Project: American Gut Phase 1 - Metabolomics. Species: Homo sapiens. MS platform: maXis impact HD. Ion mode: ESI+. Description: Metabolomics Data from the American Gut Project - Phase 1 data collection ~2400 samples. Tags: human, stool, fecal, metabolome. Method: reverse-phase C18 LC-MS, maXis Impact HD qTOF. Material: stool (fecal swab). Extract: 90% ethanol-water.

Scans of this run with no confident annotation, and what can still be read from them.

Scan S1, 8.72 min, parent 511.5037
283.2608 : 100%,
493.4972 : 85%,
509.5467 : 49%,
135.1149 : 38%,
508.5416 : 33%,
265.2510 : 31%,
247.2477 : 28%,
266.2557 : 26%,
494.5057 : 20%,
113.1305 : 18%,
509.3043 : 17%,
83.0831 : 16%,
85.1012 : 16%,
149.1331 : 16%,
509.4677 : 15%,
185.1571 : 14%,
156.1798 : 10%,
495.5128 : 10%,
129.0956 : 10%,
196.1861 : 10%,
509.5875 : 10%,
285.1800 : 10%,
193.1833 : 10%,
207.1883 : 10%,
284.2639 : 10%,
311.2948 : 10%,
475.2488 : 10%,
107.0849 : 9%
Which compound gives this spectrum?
Low-mass fragments fit 149.1331 C11H17+, 107.0849 C8H11+, 85.1012 C6H13+. No formula scored well. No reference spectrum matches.

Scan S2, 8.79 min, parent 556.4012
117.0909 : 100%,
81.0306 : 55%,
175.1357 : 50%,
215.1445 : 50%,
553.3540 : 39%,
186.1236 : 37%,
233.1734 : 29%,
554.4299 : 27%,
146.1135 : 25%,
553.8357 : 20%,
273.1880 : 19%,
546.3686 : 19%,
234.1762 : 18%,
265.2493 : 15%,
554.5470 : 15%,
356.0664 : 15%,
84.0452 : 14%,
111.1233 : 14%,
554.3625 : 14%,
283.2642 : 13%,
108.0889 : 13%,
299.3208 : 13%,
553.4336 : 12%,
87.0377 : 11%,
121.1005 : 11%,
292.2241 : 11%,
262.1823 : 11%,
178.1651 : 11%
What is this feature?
Low-mass fragments fit 121.1005 C9H13+, 84.0452 C4H6NO+. No formula scored well. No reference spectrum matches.

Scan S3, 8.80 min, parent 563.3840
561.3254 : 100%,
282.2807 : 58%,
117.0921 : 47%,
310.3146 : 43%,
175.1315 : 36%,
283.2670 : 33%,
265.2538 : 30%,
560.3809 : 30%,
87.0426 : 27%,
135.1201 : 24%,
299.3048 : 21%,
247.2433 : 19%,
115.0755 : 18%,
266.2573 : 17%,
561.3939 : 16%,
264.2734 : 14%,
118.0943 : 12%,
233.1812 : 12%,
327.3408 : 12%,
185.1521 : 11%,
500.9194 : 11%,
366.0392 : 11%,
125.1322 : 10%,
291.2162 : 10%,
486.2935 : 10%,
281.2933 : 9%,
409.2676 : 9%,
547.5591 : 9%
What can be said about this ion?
Low-mass fragments fit 125.1322 C9H17+, 115.0755 C6H11O2+. No formula scored well. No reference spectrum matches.

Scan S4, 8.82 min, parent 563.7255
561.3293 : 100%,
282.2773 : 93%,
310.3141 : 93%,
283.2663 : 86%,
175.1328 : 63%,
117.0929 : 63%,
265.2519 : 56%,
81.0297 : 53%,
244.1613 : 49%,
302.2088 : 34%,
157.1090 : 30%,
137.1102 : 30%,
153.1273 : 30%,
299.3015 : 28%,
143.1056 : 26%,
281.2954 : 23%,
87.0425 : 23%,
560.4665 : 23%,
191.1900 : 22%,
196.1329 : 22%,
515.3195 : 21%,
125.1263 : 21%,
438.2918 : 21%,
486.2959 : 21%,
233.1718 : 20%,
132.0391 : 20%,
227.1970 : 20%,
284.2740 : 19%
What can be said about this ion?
Low-mass fragments fit 153.1273 C10H17O+. No formula scored well. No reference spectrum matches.

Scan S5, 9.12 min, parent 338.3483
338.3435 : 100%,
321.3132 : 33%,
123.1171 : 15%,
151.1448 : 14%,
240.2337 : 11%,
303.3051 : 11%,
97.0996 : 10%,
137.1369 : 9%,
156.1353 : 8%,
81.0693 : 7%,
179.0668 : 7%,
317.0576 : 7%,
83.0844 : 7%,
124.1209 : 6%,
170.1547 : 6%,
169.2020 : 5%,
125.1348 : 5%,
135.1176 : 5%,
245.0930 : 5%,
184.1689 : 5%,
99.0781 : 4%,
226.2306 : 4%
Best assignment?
Low-mass fragments fit 123.1171 C9H15+, 83.0844 C6H11+, 81.0693 C6H9+. No formula scored well. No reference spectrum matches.

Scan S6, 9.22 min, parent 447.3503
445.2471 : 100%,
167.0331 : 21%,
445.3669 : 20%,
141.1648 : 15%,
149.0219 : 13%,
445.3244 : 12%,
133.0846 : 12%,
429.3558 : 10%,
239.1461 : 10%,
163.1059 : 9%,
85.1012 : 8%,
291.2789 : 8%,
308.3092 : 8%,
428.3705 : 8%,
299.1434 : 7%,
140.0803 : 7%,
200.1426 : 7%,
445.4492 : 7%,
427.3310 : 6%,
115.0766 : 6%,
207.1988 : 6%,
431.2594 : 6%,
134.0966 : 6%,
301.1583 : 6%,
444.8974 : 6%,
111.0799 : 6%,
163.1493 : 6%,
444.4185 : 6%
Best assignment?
Low-mass fragments fit 134.0966 C9H12N+, 85.1012 C6H13+. No formula scored well. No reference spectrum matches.

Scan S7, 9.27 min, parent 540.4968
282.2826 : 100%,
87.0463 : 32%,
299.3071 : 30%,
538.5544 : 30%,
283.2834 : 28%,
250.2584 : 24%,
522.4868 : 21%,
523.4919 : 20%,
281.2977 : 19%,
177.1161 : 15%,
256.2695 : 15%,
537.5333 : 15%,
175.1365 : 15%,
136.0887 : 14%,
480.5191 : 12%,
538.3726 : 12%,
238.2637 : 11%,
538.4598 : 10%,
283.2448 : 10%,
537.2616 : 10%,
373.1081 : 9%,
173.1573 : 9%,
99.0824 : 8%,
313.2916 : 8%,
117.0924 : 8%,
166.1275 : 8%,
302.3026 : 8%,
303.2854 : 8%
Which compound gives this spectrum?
Tentative composition C33H66NO4+. Some main peaks are unassigned, so the spectrum may be mixed.

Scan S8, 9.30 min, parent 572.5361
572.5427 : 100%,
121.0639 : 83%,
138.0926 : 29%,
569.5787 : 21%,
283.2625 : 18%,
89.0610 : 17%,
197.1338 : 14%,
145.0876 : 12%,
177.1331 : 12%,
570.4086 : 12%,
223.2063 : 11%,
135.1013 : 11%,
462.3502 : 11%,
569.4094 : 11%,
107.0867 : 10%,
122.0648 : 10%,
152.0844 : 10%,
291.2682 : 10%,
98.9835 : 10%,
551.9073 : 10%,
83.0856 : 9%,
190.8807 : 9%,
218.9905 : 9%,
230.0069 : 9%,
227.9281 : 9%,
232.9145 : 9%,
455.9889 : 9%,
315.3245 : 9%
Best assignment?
Low-mass fragments fit 135.1013 C6H15O3+, 83.0856 C6H11+. No formula scored well. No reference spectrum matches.

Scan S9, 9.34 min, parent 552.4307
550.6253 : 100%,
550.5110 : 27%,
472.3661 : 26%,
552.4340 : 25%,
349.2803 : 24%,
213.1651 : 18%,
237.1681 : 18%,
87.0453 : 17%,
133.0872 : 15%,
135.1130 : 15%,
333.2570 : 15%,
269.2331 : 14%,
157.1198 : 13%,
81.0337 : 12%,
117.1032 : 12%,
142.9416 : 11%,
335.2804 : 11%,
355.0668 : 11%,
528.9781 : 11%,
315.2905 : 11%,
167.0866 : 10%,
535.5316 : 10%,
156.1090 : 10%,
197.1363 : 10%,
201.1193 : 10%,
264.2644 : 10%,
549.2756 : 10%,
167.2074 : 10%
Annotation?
Low-mass fragments fit 81.0337 C5H5O+. No formula scored well. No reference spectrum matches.

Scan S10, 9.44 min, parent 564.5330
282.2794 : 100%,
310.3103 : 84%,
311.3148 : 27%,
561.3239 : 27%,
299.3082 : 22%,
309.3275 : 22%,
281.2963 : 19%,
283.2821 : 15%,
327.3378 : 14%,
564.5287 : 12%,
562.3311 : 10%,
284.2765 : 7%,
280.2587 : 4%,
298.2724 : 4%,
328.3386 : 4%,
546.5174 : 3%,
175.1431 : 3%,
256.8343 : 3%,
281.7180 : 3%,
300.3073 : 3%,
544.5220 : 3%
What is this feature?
Probably Cer 36:2;O2, C36H69NO3, as [M+H]+. (p = 0.79).
Assigned peaks: 282.2794 = C18H36NO+; 310.3103 = C20H40NO+; 564.5287 = C36H70NO3+ (precursor)

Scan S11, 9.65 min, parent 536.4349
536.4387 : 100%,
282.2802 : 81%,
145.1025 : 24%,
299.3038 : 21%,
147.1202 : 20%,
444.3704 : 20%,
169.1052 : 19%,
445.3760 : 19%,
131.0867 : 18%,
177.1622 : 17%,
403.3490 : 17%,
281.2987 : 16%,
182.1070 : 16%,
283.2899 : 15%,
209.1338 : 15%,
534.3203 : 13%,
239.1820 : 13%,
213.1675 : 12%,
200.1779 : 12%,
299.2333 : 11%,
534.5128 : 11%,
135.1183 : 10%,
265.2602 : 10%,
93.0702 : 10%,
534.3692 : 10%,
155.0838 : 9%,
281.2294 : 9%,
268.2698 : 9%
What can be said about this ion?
Low-mass fragments fit 93.0702 C7H9+. No formula scored well. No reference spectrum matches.

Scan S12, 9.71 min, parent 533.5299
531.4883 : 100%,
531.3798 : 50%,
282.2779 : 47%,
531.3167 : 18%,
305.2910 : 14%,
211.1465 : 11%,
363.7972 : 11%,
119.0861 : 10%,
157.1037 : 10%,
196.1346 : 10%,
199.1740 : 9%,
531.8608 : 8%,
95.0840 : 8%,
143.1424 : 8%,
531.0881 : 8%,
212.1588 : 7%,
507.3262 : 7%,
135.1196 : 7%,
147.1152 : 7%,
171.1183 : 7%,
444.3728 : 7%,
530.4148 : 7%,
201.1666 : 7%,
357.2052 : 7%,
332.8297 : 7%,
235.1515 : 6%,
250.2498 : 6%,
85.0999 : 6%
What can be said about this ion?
Tentative composition C36H69O2+. Some main peaks are unassigned, so the spectrum may be mixed.

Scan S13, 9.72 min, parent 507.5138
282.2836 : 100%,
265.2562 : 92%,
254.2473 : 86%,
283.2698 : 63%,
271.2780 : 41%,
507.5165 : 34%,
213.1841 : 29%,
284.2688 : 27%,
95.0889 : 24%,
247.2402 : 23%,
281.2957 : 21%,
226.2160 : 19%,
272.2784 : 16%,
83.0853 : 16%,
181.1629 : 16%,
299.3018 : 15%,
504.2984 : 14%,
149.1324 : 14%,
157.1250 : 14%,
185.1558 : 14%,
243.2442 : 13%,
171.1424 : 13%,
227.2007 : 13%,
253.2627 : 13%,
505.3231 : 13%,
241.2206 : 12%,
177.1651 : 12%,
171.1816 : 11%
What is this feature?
Tentative composition C34H67O2+. Some main peaks are unassigned, so the spectrum may be mixed.

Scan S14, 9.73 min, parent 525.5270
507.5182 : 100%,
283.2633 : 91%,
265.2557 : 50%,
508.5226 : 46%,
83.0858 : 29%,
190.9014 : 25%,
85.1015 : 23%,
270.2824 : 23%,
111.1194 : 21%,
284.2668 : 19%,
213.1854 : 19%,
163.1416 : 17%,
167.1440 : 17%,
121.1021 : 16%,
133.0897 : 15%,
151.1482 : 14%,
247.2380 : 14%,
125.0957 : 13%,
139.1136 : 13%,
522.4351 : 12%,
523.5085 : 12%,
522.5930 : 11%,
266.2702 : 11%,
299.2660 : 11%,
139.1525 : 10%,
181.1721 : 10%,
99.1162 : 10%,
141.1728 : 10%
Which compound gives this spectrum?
Tentative composition C34H69O3+. This scan alone may not settle the call.

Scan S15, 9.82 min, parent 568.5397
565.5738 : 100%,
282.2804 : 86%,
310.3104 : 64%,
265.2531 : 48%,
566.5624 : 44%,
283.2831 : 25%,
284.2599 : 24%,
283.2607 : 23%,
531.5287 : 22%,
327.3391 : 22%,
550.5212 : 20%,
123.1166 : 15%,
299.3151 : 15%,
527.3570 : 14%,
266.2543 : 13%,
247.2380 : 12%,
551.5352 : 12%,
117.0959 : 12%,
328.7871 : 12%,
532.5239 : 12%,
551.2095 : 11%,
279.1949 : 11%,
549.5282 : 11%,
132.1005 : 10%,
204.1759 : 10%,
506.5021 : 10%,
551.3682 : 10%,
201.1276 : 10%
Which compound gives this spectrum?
Tentative composition C36H71O4+. What was isolated is the M+1 isotope of that ion.

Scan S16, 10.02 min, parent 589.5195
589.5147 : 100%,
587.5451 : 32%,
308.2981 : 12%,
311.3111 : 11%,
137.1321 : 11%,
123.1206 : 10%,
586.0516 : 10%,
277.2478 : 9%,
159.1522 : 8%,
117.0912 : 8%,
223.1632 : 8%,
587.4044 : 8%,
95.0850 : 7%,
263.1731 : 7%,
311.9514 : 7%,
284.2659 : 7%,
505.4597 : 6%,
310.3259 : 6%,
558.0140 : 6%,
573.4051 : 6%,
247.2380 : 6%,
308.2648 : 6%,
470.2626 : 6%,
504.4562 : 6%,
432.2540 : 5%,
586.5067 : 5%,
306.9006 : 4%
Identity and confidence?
Tentative composition C38H69O4+. This scan alone may not settle the call.

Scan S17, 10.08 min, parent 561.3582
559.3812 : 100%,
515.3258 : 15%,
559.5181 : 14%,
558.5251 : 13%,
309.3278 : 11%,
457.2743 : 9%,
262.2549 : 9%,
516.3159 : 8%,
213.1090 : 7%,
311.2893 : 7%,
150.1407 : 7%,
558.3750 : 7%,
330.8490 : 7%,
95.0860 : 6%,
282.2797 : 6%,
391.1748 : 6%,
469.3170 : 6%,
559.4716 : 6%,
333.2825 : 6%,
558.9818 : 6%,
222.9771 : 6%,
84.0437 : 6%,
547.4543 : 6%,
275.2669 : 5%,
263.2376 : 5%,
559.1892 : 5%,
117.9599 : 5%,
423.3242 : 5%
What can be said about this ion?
Low-mass fragments fit 95.0860 C7H11+, 84.0437 C4H6NO+. No formula scored well. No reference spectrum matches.

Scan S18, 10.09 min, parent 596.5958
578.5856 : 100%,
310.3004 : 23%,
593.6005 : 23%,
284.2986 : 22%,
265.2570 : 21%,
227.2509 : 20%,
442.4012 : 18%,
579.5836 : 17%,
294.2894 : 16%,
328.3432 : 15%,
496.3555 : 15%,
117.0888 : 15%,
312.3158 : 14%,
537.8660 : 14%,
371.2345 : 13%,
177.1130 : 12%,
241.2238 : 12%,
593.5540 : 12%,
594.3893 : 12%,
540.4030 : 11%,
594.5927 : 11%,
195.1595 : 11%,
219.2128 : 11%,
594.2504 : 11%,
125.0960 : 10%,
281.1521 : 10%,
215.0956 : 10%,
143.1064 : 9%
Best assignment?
Precursor loses H2O to 578.5856. Low-mass fragments fit 125.0960 C8H13O+. Tentative formulas, best first: C38H78NO3+ (score 0.37, explains 16%). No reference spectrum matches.

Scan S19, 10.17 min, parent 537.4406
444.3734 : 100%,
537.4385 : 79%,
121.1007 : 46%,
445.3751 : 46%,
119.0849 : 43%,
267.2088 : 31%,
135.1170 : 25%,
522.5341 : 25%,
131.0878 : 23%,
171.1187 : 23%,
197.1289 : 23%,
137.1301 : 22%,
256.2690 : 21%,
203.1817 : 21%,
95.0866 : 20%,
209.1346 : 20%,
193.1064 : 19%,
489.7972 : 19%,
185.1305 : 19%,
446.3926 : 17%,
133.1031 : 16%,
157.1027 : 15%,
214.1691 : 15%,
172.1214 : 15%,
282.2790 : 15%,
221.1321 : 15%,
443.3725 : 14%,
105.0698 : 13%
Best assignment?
Low-mass fragments fit 135.1170 C10H15+, 121.1007 C9H13+, 119.0849 C9H11+, 105.0698 C8H9+. No formula scored well. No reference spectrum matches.

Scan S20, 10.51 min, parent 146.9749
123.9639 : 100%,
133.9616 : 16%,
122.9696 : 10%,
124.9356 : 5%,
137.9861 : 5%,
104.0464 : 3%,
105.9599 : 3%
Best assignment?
Likely inorganic or metal-containing ion. (p = 0.80)
